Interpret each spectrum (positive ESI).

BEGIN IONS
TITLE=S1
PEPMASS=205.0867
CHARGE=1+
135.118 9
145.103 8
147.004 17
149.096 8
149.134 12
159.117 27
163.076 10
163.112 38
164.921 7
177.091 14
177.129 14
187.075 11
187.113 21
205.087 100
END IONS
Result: Best ion formula, uncertain: C12H13O3+. A better scan would help confirm this. RT = 881 s

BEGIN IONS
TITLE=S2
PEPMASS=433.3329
90.938 4
98.984 41
113.112 3
149.024 100 C8H5O3+
153.142 4
192.929 3
208.956 9
210.950 8
229.075 3
241.124 10
255.238 3
319.104 4
400.809 4
415.254 4
END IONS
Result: Best ion formula, uncertain: C27H45O4+. Estimated probability 0.58. RT = 928 s.
Candidates for C27H44O4 [M+H]+, with the chance of each: 2-O-decyl 1-O-nonyl benzene-1,2-dicarboxylate, CCCCCCCCCCOC(=O)c1ccccc1C(=O)OCCCCCCCCC: 0.16; other: 0.84

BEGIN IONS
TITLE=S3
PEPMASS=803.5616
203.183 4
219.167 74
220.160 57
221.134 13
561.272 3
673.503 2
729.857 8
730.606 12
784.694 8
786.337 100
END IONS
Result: Best ion formula, uncertain: C48H73N4O6+. What was isolated is the M+2 isotope of that ion. RT = 858 s

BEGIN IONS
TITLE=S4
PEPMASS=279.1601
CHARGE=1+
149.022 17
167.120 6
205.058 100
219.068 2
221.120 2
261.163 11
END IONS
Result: The ion is C16H23O4+. A better scan would help confirm this. Some main peaks are unassigned, so the spectrum may be mixed. RT = 864 s

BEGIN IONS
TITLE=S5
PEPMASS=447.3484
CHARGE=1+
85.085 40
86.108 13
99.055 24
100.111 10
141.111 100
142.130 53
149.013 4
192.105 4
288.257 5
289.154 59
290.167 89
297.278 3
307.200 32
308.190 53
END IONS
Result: Best ion formula, uncertain: C28H47O4+. A better scan would help confirm this. Some main peaks are unassigned, so the spectrum may be mixed. RT = 896 s

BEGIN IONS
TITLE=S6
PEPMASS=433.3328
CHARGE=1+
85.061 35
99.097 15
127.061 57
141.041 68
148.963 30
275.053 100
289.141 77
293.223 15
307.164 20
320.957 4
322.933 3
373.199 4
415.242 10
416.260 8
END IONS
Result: Best ion formula, uncertain: C27H45O4+. A better scan would help confirm this. Some main peaks are unassigned, so the spectrum may be mixed. RT = 894 s

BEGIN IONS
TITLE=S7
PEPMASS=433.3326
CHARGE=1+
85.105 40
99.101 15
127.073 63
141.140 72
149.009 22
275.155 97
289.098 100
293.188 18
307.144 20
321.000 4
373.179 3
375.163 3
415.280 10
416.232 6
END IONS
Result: Best ion formula, uncertain: C27H45O4+. A better scan would help confirm this. Some main peaks are unassigned, so the spectrum may be mixed. RT = 885 s

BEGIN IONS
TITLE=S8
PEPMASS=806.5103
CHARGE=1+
152.007 6 C3H3N3NaO3+
219.175 5 C15H23O+
241.158 5 C15H22NaO+
370.176 23 C18H25N3NaO4+
588.344 17
806.511 100 precursor
END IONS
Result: Tentatively CC(C)Cc1cc(Cn2c(=O)n(Cc3cc(CC(C)C)c(O)c(C(C)(C)C)c3)c(=O)n(Cc3cc(CC(C)C)c(O)c(C(C)(C)C)c3)c2=O)cc(C(C)(C)C)c1O or a related isomer (C48H69N3O6, [M+Na]+). Class: Benzene and substituted derivatives. Estimated probability 0.51. RT = 857 s.
Candidates for C48H69N3O6 [M+Na]+, with the chance of each: Irganox 3114, CC(C)(C)c1cc(Cn2c(=O)n(Cc3cc(C(C)(C)C)c(O)c(C(C)(C)C)c3)c(=O)n(Cc3cc(C(C)(C)C)c(O)c(C(C)(C)C)c3)c2=O)cc(C(C)(C)C)c1O: 0.30; CC(C)Cc1cc(Cn2c(=O)n(Cc3cc(CC(C)C)c(O)c(C(C)(C)C)c3)c(=O)n(Cc3cc(CC(C)C)c(O)c(C(C)(C)C)c3)c2=O)cc(C(C)(C)C)c1O: 0.03; other: 0.67

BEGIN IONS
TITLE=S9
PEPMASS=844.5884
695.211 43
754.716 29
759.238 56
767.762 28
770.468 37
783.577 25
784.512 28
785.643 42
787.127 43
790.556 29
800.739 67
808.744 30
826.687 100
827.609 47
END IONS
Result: Best ion formula, uncertain: C49H83NO8P+. Some main peaks are unassigned, so the spectrum may be mixed. RT = 862 s

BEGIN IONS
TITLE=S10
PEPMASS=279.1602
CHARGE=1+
102.922 2
109.101 2
149.024 100 C8H5O3+ (C8H18O lost)
151.113 2
211.216 2
219.171 2
221.115 3
230.976 2
233.119 3
233.988 2
243.137 3
261.147 3
261.188 2
279.158 20 precursor
END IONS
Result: Ion C16H23O4+, likely [M+H]+ of C16H22O4; structure open. Class: Benzene and substituted derivatives. A better scan would help confirm this. Estimated probability 0.91. RT = 893 s.
Candidates for C16H22O4 [M+H]+, with the chance of each: Dibutyl phthalate, CCCCOC(=O)c1ccccc1C(=O)OCCCC: 0.30; Diisobutyl phthalate, CC(C)COC(=O)c1ccccc1C(=O)OCC(C)C: 0.06; Octyl hydrogen phthalate, CCCCCCCCOC(=O)c1ccccc1C(=O)O: 0.05; other: 0.59

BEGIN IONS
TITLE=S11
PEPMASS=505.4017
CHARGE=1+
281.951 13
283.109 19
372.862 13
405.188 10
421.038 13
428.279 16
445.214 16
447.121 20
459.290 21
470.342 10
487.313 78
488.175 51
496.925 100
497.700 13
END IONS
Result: Best ion formula, uncertain: C30H53N2O4+. A better scan would help confirm this. Some main peaks are unassigned, so the spectrum may be mixed. RT = 905 s

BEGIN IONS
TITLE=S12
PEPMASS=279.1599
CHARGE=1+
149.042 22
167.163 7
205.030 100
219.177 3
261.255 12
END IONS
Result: Best ion formula, uncertain: C16H23O4+. Some main peaks are unassigned, so the spectrum may be mixed. RT = 923 s

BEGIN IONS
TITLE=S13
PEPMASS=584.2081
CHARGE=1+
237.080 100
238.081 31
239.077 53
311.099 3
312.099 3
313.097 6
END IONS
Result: Ranked ion formulas (unconfirmed): C29H34N3O8S+ (score 0.18, explains 80%). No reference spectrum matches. RT = 864 s

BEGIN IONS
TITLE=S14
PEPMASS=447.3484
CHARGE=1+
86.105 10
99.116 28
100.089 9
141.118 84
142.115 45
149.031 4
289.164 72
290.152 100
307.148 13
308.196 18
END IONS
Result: Best ion formula, uncertain: C28H47O4+. Some main peaks are unassigned, so the spectrum may be mixed. RT = 922 s

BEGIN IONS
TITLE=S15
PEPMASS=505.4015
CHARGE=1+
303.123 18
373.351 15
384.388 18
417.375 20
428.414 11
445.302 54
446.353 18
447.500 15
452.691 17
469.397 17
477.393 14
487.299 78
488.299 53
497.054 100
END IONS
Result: Best ion formula, uncertain: C30H53N2O4+. A better scan would help confirm this. Some main peaks are unassigned, so the spectrum may be mixed. RT = 922 s

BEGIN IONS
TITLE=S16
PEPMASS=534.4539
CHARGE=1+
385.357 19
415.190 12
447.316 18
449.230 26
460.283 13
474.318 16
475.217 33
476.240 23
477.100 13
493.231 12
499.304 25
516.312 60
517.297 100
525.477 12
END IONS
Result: Best ion formula, uncertain: C33H60NO4+. A better scan would help confirm this. Some main peaks are unassigned, so the spectrum may be mixed. RT = 912 s

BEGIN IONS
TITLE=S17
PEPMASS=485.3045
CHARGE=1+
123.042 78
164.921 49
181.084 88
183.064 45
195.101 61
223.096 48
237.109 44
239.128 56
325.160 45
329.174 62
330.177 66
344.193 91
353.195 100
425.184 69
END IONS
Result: Best ion formula, uncertain: C28H46KO4+. Another ion of the same compound would help confirm this. RT = 927 s

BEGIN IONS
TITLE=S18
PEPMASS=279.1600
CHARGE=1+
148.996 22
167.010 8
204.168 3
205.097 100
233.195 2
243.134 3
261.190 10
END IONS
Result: Best ion formula, uncertain: C16H23O4+. Some main peaks are unassigned, so the spectrum may be mixed. RT = 884 s

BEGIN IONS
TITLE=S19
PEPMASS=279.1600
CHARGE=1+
109.101 3
137.097 3
149.024 100 C8H5O3+ (C8H18O lost)
149.134 2
163.113 2
163.185 2
185.207 2
221.118 2
233.076 2
233.153 3
261.219 2
279.157 19 precursor
END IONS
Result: Tentatively Dibutyl phthalate, CCCCOC(=O)c1ccccc1C(=O)OCCCC or a related isomer (C16H22O4, [M+H]+). Class: Benzene and substituted derivatives. Estimated probability 0.50. RT = 906 s.
Candidates for C16H22O4 [M+H]+, with the chance of each: Dibutyl phthalate, CCCCOC(=O)c1ccccc1C(=O)OCCCC: 0.50; Diisobutyl phthalate, CC(C)COC(=O)c1ccccc1C(=O)OCC(C)C: 0.07; MEHP, CCCCC(CC)COC(=O)c1ccccc1C(=O)O: 0.05; other: 0.38

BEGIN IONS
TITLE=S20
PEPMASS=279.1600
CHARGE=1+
123.117 2
125.097 3
137.097 2
149.024 100 C8H5O3+ (C8H18O lost)
191.104 3
261.150 3
279.158 19 precursor
END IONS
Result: Tentatively Dibutyl phthalate, CCCCOC(=O)c1ccccc1C(=O)OCCCC or a related isomer (C16H22O4, [M+H]+). Class: Benzene and substituted derivatives. Estimated probability 0.51. RT = 931 s.
Candidates for C16H22O4 [M+H]+, with the chance of each: Dibutyl phthalate, CCCCOC(=O)c1ccccc1C(=O)OCCCC: 0.51; Diisobutyl phthalate, CC(C)COC(=O)c1ccccc1C(=O)OCC(C)C: 0.07; MEHP, CCCCC(CC)COC(=O)c1ccccc1C(=O)O: 0.05; other: 0.37

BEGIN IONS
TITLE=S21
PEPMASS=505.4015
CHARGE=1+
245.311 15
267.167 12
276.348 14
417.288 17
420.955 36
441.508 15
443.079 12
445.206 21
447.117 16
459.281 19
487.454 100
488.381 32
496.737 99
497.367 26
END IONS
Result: Best ion formula, uncertain: C30H53N2O4+. A better scan would help confirm this. RT = 931 s

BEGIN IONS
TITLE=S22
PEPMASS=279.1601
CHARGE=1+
90.049 2
137.097 3
139.074 2
149.024 100 C8H5O3+ (C8H18O lost)
221.117 3
279.158 19 precursor
END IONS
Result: Tentatively Dibutyl phthalate, CCCCOC(=O)c1ccccc1C(=O)OCCCC or a related isomer (C16H22O4, [M+H]+). Class: Benzene and substituted derivatives. Estimated probability 0.52. RT = 864 s.
Candidates for C16H22O4 [M+H]+, with the chance of each: Dibutyl phthalate, CCCCOC(=O)c1ccccc1C(=O)OCCCC: 0.52; Diisobutyl phthalate, CC(C)COC(=O)c1ccccc1C(=O)OCC(C)C: 0.07; Octyl hydrogen phthalate, CCCCCCCCOC(=O)c1ccccc1C(=O)O: 0.05; other: 0.36

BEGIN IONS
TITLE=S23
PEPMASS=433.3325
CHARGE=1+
98.984 19
104.938 2
149.024 100 C8H5O3+
151.864 2
208.956 4
END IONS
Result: Best ion formula, uncertain: C27H45O4+. Estimated probability 0.58. RT = 907 s.
Candidates for C27H44O4 [M+H]+, with the chance of each: 2-O-decyl 1-O-nonyl benzene-1,2-dicarboxylate, CCCCCCCCCCOC(=O)c1ccccc1C(=O)OCCCCCCCCC: 0.16; other: 0.84

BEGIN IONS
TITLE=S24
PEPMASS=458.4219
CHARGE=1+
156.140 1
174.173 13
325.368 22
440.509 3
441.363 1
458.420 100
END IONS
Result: Best ion formula, uncertain: C27H56NO4+. A better scan would help confirm this. RT = 868 s

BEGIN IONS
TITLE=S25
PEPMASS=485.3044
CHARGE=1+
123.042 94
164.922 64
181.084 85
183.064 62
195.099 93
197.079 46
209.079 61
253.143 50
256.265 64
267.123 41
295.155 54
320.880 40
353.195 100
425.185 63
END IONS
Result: Best ion formula, uncertain: C28H46KO4+. Another ion of the same compound would help confirm this. RT = 910 s

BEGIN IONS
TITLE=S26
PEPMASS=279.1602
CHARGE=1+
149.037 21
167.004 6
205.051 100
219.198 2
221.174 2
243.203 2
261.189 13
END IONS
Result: Best ion formula, uncertain: C16H23O4+. A better scan would help confirm this. Some main peaks are unassigned, so the spectrum may be mixed. RT = 893 s

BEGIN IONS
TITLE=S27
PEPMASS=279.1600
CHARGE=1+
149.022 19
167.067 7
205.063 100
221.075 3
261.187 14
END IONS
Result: The ion is C16H23O4+. A better scan would help confirm this. Some main peaks are unassigned, so the spectrum may be mixed. RT = 932 s

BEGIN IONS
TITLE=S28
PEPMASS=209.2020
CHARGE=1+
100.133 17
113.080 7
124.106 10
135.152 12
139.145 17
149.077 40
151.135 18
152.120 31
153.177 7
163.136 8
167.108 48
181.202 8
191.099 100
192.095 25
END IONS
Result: Likely siloxane background ion. A better scan would help confirm this. Estimated probability 0.92. RT = 891 s

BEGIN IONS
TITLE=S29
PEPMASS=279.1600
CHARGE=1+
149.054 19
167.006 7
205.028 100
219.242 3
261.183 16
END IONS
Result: The ion is C16H23O4+. A better scan would help confirm this. Some main peaks are unassigned, so the spectrum may be mixed. RT = 906 s

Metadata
Mass spectrometer: LTQ Velos ETD
Method: lipidomics LC-MS/MS positive mode
Run type: pooled QC
Data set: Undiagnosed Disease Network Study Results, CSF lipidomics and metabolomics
